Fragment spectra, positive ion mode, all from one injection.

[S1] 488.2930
strong (>30%): 488.2940 [precursor]
medium (5-30%): 486.4964 421.2379 470.2874 [C26H41NNaO5+] 413.2724 471.2805 158.9668
weak (<5%): 422.2393 321.1470 226.9144 413.1955 303.2036 431.4080 414.2650 174.9450 404.9810 485.3427
-> Ion formula C26H43NNaO6+; adduct and structure open. Likely class: Steroids and steroid derivatives. A better scan would help confirm this. RT = 9.6 min

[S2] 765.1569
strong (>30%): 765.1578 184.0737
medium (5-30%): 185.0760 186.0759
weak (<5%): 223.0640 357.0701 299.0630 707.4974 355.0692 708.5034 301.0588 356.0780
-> Reads as siloxane background ion. A better scan would help confirm this. RT = 9.6 min

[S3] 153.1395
strong (>30%): 153.1373 [precursor]
medium (5-30%): 111.0906 [C6H11N2+] 125.1046 96.0809 [C6H10N+] 98.0826
-> Best ion formula, uncertain: C9H17N2+. Likely class: Azepanes. A better scan would help confirm this. RT = 9.5 min

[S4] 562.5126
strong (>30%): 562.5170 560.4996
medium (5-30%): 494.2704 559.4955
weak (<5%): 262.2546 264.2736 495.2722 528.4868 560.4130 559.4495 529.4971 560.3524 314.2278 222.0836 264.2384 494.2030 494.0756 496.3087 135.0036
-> Best ion formula, uncertain: C36H68NO3+. A better scan would help confirm this. RT = 9.6 min

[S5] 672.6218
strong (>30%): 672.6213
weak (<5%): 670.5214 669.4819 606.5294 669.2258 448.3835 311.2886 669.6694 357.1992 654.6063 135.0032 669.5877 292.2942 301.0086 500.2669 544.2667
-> Ion formula C42H83NNaO3+; adduct and structure open. This ion alone may not settle the call. RT = 9.5 min

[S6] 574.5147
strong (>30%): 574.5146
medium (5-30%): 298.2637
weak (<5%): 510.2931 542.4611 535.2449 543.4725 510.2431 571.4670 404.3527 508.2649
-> Ion formula C35H69NNaO3+; adduct and structure open. This ion alone may not settle the call. RT = 9.6 min

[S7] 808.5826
strong (>30%): 184.0728 [C5H15NO4P+] 146.9812
medium (5-30%): 625.5151 808.5850 [precursor] 749.5115 [C43H74O8P+] 603.5334 [C39H71O4+] 185.0759 626.5220 604.5353 627.5337 [C41H71O4+] 750.5087 [C42H73NO8P+] 623.5073 164.9928 [C4H6O5P+]
weak (<5%): 751.5282 [C43H76O8P+] 605.5536 [C39H73O4+] 672.6226 467.2343 265.2507
-> Likely the lipid PC 38:5 (C46H82NO8P, [M+H]+). A better scan would help confirm this. RT = 9.5 min

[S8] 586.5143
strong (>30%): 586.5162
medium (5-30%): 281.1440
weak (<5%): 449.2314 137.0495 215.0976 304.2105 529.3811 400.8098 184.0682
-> Best ion formula, uncertain: C38H68NO3+. A better scan would help confirm this. RT = 9.5 min

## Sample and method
Source given for the study: animalia
Instrument: maXis
Preparation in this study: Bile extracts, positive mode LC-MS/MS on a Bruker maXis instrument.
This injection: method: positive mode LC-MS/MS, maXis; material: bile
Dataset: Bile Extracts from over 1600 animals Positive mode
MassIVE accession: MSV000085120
